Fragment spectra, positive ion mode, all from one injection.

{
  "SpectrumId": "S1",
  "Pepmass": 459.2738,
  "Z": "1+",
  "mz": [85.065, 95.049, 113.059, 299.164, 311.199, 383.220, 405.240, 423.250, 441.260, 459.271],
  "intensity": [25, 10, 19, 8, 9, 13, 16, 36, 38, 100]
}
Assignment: The ion is C27H39O6+. Confidence 1.00. RT 4.4 min.
Annotated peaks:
- 459.271 = precursor
- 405.240 = C27H33O3+ (3 H2O lost)
- 383.220 = C24H31O4+ (C3H8O2 lost)
- 311.199 = C21H27O2+ (C6H12O4 lost)
- 299.164 = C19H23O3+ (C8H16O3 lost)
- 113.059 = C6H9O2+
- 95.049 = C6H7O+
- 85.065 = C5H9O+

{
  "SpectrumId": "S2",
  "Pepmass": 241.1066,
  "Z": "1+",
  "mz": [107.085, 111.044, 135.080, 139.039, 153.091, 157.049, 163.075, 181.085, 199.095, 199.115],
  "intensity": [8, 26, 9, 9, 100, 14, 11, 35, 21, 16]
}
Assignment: Likely formula C12H16O5 ([M+H]+, ion C12H17O5+). Confidence 0.90. RT 4.5 min.
Annotated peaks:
- 199.095 = C10H15O4+ (C2H2O lost)
- 181.085 = C10H13O3+ (C2H4O2 lost)
- 163.075 = C10H11O2+ (C2H6O3 lost)
- 157.049 = C7H9O4+ (C5H8O lost)
- 153.091 = C9H13O2+ (C3H4O3 lost)
- 139.039 = C7H7O3+ (C5H10O2 lost)
- 135.080 = C9H11O+ (C3H6O4 lost)
- 111.044 = C6H7O2+ (C6H10O3 lost)
- 107.085 = C8H11+ (C4H6O5 lost)

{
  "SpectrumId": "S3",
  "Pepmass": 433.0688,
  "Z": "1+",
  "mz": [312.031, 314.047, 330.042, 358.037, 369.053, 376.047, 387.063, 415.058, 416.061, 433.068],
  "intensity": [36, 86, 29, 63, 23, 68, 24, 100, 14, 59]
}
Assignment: Probably not a sample metabolite as such: iron adduct ion, FeC18H21N2O7+. Confidence 0.57. RT 4.5 min.

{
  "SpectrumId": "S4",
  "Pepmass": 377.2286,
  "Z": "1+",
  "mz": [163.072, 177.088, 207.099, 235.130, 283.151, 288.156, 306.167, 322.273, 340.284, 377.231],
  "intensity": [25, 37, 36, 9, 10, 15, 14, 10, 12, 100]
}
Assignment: No formula scored well. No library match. RT 4.5 min.

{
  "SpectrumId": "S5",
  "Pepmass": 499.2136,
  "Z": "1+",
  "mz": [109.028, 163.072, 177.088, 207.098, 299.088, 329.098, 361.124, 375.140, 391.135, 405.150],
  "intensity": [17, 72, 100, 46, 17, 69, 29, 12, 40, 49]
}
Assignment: Likely formula C22H36O11 ([M+Na]+, ion C22H36NaO11+). Another ion of the same compound would help confirm this. Confidence 0.73. RT 4.5 min.
Annotated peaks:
- 207.098 = C10H16NaO3+
- 177.088 = C9H14NaO2+
- 163.072 = C8H12NaO2+
- 109.028 = C6H5O2+

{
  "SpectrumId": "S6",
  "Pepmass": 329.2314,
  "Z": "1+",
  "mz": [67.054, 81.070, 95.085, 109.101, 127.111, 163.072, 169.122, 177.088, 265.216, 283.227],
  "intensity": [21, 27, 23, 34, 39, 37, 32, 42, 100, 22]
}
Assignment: Likely formula C18H32O5 ([M+H]+, ion C18H33O5+). Confidence 0.80. RT 4.5 min.
Annotated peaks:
- 283.227 = C17H31O3+ (CH2O2 lost)
- 265.216 = C17H29O2+ (CH2O2 + H2O lost)
- 169.122 = C10H17O2+ (C8H16O3 lost)
- 127.111 = C8H15O+
- 109.101 = C8H13+
- 95.085 = C7H11+
- 81.070 = C6H9+
- 67.054 = C5H7+

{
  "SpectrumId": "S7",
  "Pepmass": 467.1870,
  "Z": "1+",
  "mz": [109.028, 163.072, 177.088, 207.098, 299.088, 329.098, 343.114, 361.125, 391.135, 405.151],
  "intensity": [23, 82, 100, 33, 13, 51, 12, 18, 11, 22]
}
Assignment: Small ions: 109.028 C6H5O2+. No formula scored well. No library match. RT 4.5 min.

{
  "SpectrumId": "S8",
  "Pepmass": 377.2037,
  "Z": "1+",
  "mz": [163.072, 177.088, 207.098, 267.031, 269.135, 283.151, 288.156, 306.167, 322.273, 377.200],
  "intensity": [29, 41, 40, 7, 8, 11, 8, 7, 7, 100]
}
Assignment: No formula scored well. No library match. RT 4.5 min.

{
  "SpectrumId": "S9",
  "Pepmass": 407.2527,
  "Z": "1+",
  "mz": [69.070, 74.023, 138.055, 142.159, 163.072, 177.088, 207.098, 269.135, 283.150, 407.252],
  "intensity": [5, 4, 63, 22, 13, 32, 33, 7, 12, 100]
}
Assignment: Tentative composition C22H35N2O5+. RT 4.5 min.

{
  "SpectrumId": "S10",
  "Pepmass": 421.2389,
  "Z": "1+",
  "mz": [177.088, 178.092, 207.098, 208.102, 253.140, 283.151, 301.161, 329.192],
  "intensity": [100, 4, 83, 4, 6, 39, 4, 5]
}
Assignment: Likely COCOCN(COC)c1nc(N(COC)COC)nc(N(COC)COC)n1 (C16H32N6O7, [M+H]+). Likely class: Organonitrogen compounds. Confidence 0.76. RT 4.5 min.
Annotated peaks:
- 329.192 = C13H25N6O4+ (C3H8O3 lost)
- 301.161 = C11H21N6O4+ (C5H12O3 lost)
- 207.098 = C8H11N6O+
- 177.088 = C7H9N6+
Ranked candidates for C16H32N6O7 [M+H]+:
- COCOCN(COC)c1nc(N(COC)COC)nc(N(COC)COC)n1, p=0.76
- something else, p=0.24

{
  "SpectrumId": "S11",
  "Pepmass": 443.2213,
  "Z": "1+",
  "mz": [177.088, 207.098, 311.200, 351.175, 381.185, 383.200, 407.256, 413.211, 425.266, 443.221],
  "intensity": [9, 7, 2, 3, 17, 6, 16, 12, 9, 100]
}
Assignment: [M+Na]+ of C16H32N6O7; a weak lead is COCOCN(COC)c1nc(N(COC)COC)nc(N(COC)COC)n1 or something close to it. Confidence 0.51. RT 4.5 min.
Annotated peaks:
- 443.221 = precursor
- 413.211 = C15H30N6NaO6+ (CH2O lost)
- 383.200 = C14H28N6NaO5+ (C2H4O2 lost)
- 381.185 = C14H26N6NaO5+ (C2H6O2 lost)
- 351.175 = C13H24N6NaO4+ (C3H8O3 lost)
Ranked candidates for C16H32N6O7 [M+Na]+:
- COCOCN(COC)c1nc(N(COC)COC)nc(N(COC)COC)n1, p=0.20
- COCN(COC)c1nc(N(COC)COC)nc(N(COC)COCCO)n1 (in silico), p=0.04
- something else, p=0.76

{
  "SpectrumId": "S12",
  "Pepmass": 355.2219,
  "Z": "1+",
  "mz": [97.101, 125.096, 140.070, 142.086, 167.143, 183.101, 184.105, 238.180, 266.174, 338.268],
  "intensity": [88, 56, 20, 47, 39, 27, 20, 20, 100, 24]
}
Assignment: Tentative composition C18H31N2O5+. Confidence 0.71. RT 4.5 min.
Annotated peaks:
- 266.174 = C15H24NO3+ (C3H7NO2 lost)
- 238.180 = C14H24NO2+ (C4H7NO3 lost)
- 183.101 = C10H15O3+ (C8H16N2O2 lost)
- 167.143 = C11H19O+ (C7H12N2O4 lost)
- 142.086 = C7H12NO2+
- 140.070 = C7H10NO2+
- 125.096 = C8H13O+
- 97.101 = C7H13+
Ranked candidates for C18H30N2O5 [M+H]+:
- CCC(C)C1OC(=O)C(C)NC(=O)CN(C)C(=O)C(C)(C)C(=O)C1C, p=0.19
- something else, p=0.81

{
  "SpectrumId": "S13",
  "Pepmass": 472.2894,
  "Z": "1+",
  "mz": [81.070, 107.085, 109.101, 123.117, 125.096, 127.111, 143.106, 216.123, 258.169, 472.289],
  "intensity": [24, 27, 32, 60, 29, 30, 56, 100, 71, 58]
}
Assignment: Tentative composition C24H42NO8+. Confidence 0.59. RT 4.5 min.
Annotated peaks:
- 472.289 = precursor
- 258.169 = C13H24NO4+
- 216.123 = C10H18NO4+
- 143.106 = C8H15O2+
- 127.111 = C8H15O+
- 125.096 = C8H13O+
- 123.117 = C9H15+
- 109.101 = C8H13+
- 107.085 = C8H11+
- 81.070 = C6H9+

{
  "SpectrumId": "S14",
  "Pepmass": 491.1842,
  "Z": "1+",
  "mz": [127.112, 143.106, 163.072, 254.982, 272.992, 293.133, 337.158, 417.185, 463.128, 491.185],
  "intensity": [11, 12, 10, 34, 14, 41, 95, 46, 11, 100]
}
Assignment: Losses from the precursor: C2H2O3 to 417.185. Small ions: 143.106 C8H15O2+, 127.112 C8H15O+. No formula scored well. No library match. RT 4.5 min.

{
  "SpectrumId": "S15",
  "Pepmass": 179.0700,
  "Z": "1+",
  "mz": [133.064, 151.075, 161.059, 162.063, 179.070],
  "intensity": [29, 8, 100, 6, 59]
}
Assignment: [M+H]+ of C10H10O3; best candidate, uncertain: 4-Methoxycinnamic acid, COc1ccc(C=CC(=O)O)cc1. Likely class: Cinnamic acids and derivatives. Confidence 0.68. RT 4.5 min.
Annotated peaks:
- 179.070 = precursor
- 161.059 = C10H9O2+ (H2O lost)
- 151.075 = C9H11O2+ (CO lost)
- 133.064 = C9H9O+ (CH2O2 lost)
Ranked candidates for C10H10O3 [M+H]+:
- 4-Methoxycinnamic acid, COc1ccc(C=CC(=O)O)cc1, p=0.68
- something else, p=0.32

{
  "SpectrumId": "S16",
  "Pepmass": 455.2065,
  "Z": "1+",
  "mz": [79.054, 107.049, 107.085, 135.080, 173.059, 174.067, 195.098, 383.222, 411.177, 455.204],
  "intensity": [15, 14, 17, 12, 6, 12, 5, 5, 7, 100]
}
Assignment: Tentative composition C26H31O7+. Confidence 0.51. RT 4.6 min.
Annotated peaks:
- 455.204 = precursor
- 383.222 = C24H31O4+ (C2O3 lost)
- 174.067 = C11H10O2+•
- 173.059 = C11H9O2+
- 135.080 = C9H11O+
- 107.085 = C8H11+
- 107.049 = C7H7O+
- 79.054 = C6H7+
Ranked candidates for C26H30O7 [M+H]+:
- Bulgarialactone D, CCC(C)C=CC=CC=CC(=O)C=C(O)C1=C2CC3=C(COC(CO)C3)C(=O)C2(C)OC1=O, p=0.14
- CC(O)CC1=CC2=CC(=O)C3(C)OC(=O)C(C(=O)C=CC=CC=CC(C)C(C)O)C3C2=CO1 (in silico), p=0.04
- something else, p=0.82

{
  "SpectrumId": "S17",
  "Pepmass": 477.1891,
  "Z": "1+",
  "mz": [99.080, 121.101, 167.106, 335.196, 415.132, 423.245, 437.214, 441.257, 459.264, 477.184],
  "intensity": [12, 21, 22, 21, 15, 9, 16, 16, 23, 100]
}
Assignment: Small ions: 99.080 C6H11O+. No formula scored well. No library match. RT 4.6 min.

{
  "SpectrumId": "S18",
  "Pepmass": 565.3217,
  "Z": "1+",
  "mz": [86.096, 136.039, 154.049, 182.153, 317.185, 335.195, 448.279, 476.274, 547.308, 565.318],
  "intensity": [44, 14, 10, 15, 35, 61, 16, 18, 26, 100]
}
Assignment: Formula candidates: C28H45N4O8+, score 0.85. The first would be C28H44N4O8 as [M+H]+. Under C28H45N4O8+: fragment formulas: 476.274 C25H38N3O6+, 448.279 C24H38N3O5+, 335.195 C18H27N2O4+, 317.185 C18H25N2O3+, 182.153 C11H20NO+, 154.049 C7H8NO3+, 136.039 C7H6NO2+, 86.096 C5H12N+. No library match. RT 4.6 min.

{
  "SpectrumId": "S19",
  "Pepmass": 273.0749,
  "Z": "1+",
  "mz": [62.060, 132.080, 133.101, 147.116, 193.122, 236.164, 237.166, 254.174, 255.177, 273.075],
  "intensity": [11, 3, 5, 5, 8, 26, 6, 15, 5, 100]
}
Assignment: The ion is C15H13O5+. A better scan would help confirm this. RT 4.6 min.

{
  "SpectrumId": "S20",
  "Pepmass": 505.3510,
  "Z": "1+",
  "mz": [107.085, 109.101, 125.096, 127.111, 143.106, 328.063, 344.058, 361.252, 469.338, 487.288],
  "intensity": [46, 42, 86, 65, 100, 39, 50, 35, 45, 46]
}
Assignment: Likely formula C30H48O6 ([M+H]+, ion C30H49O6+). Confidence 0.81. RT 4.6 min.
Annotated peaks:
- 143.106 = C8H15O2+
- 127.111 = C8H15O+
- 125.096 = C8H13O+
- 109.101 = C8H13+
- 107.085 = C8H11+

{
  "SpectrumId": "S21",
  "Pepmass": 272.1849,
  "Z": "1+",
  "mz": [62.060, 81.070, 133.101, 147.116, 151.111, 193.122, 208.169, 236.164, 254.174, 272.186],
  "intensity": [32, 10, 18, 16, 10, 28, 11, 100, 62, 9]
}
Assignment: Tentatively the lipid NAE 12:2;O2 (C14H25NO4, [M+H]+). Confidence 0.52. RT 4.6 min.
Annotated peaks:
- 272.186 = precursor
- 254.174 = C14H24NO3+ (H2O lost)
- 236.164 = C14H22NO2+ (2 H2O lost)
- 208.169 = C13H22NO+ (CH2O2 + H2O lost)
- 193.122 = C12H17O2+ (C2H9NO2 lost)
- 151.111 = C10H15O+ (C4H11NO3 lost)
- 147.116 = C11H15+ (C3H11NO4 lost)
- 133.101 = C10H13+ (C4H13NO4 lost)
- 81.070 = C6H9+ (C8H17NO4 lost)
- 62.060 = C2H8NO+

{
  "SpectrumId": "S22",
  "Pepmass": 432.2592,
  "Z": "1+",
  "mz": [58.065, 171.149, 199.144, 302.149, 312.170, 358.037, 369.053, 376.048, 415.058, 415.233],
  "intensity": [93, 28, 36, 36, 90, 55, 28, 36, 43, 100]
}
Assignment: [M+NH4]+ of C22H30N4O4; a weak lead is Tentoxin, CC(C)CC1NC(=O)C(C)N(C)C(=O)CNC(=O)C(=Cc2ccccc2)N(C)C1=O or something close to it. Likely class: Carboxylic acids and derivatives. Confidence 0.65. RT 4.6 min.
Annotated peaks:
- 415.233 = C22H31N4O4+ (NH3 lost)
- 312.170 = C18H22N3O2+ (C4H12N2O2 lost)
- 302.149 = C16H20N3O3+ (C6H14N2O lost)
- 199.144 = C10H19N2O2+
- 171.149 = C9H19N2O+
- 58.065 = C3H8N+
Ranked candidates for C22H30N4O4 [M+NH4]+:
- Tentoxin, CC(C)CC1NC(=O)C(C)N(C)C(=O)CNC(=O)C(=Cc2ccccc2)N(C)C1=O, p=0.65
- something else, p=0.35

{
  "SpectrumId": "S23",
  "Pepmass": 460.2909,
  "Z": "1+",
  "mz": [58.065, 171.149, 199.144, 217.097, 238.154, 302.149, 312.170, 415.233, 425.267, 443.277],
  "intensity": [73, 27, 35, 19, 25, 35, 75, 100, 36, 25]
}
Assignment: Losses from the precursor: C2H7N to 415.233. Small ions: 171.149 C9H19N2O+, 58.065 C3H8N+. Formula candidates: C24H38N5O4+, score 0.11. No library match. RT 4.6 min.

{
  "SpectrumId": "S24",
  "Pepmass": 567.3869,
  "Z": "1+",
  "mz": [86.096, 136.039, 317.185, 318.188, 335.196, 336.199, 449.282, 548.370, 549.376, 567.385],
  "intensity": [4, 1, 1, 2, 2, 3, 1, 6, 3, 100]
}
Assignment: Losses from the precursor: H2O to 549.376. Small ions: 86.096 C5H12N+. No formula scored well. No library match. RT 4.6 min.

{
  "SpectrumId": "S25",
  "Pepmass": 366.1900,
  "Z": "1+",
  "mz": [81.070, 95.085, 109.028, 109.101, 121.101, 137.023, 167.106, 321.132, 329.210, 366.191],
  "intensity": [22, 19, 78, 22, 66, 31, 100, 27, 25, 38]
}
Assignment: Likely formula C19H24O6 ([M+NH4]+, ion C19H28NO6+). Confidence 0.84. RT 4.6 min.
Annotated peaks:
- 366.191 = precursor
- 321.132 = C17H21O6+ (C2H7N lost)
- 167.106 = C10H15O2+ (C9H13NO4 lost)
- 137.023 = C7H5O3+
- 109.101 = C8H13+
- 109.028 = C6H5O2+
- 95.085 = C7H11+
- 81.070 = C6H9+

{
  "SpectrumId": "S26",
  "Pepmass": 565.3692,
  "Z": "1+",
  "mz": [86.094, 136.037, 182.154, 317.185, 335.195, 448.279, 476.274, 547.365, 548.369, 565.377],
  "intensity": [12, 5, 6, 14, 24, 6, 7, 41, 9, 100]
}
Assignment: No formula scored well. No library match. RT 4.6 min.

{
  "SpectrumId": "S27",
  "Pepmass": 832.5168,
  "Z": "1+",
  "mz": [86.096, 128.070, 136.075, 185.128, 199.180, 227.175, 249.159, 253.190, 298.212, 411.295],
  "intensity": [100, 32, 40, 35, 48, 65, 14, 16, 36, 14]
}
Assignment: Tentative composition C42H70N7O10+. Confidence 0.56. RT 4.7 min.
Annotated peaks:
- 298.212 = C15H28N3O3+
- 253.190 = C14H25N2O2+
- 249.159 = C14H21N2O2+
- 227.175 = C12H23N2O2+
- 199.180 = C11H23N2O+
- 185.128 = C9H17N2O2+
- 136.075 = C8H10NO+
- 128.070 = C6H10NO2+
- 86.096 = C5H12N+

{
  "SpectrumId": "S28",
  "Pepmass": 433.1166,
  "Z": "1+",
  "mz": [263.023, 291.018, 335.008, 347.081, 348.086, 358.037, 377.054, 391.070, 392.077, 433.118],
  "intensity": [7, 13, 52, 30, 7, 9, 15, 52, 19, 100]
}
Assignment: Losses from the precursor: C3H6 to 391.070, C4H8 to 377.054. Formula candidates: C19H21N4O6S+, score 0.56. The first would be C19H20N4O6S as [M+H]+. Under C19H21N4O6S+: main product ions: 391.070 C16H15N4O6S+, 377.054 C15H13N4O6S+, 358.037 C17H12NO6S+, 347.081 C15H15N4O4S+, 335.008 C12H7N4O6S+, 291.018 C11H7N4O4S+, 263.023 C10H7N4O3S+. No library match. RT 4.7 min.

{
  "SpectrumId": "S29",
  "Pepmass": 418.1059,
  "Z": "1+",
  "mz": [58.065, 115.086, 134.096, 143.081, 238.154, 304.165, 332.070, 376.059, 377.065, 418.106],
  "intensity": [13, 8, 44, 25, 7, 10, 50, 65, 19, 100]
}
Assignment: Losses from the precursor: C3H6 to 376.059. Formula candidates: C19H20N3O6S+, score 0.68. The first would be C19H19N3O6S as [M+H]+. Under C19H20N3O6S+: assigned ions: 376.059 C16H14N3O6S+, 332.070 C15H14N3O4S+, 143.081 C6H11N2O2+, 134.096 C9H12N+, 115.086 C5H11N2O+, 58.065 C3H8N+. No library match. RT 4.7 min.

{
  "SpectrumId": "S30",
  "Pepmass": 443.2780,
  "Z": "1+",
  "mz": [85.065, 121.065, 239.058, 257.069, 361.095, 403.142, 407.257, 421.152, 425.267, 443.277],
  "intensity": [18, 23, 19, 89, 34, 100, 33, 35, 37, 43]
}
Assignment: The ion is C27H39O5+. A better scan would help confirm this. Some main peaks are unassigned, so the spectrum may be mixed. RT 4.7 min.

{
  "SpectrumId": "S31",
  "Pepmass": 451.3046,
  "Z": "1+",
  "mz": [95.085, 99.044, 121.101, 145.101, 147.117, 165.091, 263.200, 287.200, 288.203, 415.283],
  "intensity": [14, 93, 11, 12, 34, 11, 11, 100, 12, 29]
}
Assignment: Tentative composition C26H43O6+. Confidence 0.81. RT 4.8 min.
Annotated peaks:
- 415.283 = C26H39O4+ (2 H2O lost)
- 287.200 = C19H27O2+ (C7H16O4 lost)
- 263.200 = C17H27O2+ (C9H16O4 lost)
- 165.091 = C10H13O2+
- 147.117 = C11H15+
- 145.101 = C11H13+
- 99.044 = C5H7O2+
- 95.085 = C7H11+

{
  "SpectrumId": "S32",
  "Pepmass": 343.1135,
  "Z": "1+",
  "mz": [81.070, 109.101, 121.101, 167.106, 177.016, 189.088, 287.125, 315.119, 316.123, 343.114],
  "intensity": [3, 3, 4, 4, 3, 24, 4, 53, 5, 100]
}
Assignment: Likely formula C17H20O6 ([M+Na]+, ion C17H20NaO6+). Confidence 0.78. RT 4.8 min.
Annotated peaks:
- 343.114 = precursor
- 315.119 = C16H20NaO5+ (CO lost)
- 287.125 = C15H20NaO4+ (C2O2 lost)
- 189.088 = C10H14NaO2+ (C7H6O4 lost)
- 177.016 = C7H6NaO4+ (C10H14O2 lost)
- 167.106 = C10H15O2+ (C7H5NaO4 lost)
- 109.101 = C8H13+
- 81.070 = C6H9+

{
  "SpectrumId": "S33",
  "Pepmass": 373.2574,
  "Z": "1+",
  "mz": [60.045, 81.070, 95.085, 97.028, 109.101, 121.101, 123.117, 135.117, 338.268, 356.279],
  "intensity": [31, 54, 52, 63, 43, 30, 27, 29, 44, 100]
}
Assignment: Likely formula C20H36O6 ([M+H]+, ion C20H37O6+). Confidence 0.83. RT 4.8 min.
Annotated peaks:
- 135.117 = C10H15+
- 123.117 = C9H15+
- 109.101 = C8H13+
- 97.028 = C5H5O2+
- 95.085 = C7H11+
- 81.070 = C6H9+

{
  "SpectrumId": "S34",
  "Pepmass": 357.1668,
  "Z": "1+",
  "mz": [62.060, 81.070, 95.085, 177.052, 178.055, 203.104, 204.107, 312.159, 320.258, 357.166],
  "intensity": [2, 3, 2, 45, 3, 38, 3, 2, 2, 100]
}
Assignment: Likely formula C19H26O5 ([M+Na]+, ion C19H26NaO5+). Confidence 0.88. RT 4.8 min.
Annotated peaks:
- 357.166 = precursor
- 203.104 = C11H16NaO2+ (C8H10O3 lost)
- 177.052 = C8H10NaO3+ (C11H16O2 lost)
- 95.085 = C7H11+
- 81.070 = C6H9+

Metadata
Sample origin: Alternaria
Mass spectrometer: Q Exactive
Study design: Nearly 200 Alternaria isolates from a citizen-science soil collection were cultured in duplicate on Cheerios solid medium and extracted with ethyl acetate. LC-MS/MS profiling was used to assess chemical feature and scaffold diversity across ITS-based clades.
Material: fungal culture extract
Time: 3 weeks
Method: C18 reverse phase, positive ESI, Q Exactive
Extract: ethyl acetate
Study: Chemical and Genetic Fungal Diversity
MassIVE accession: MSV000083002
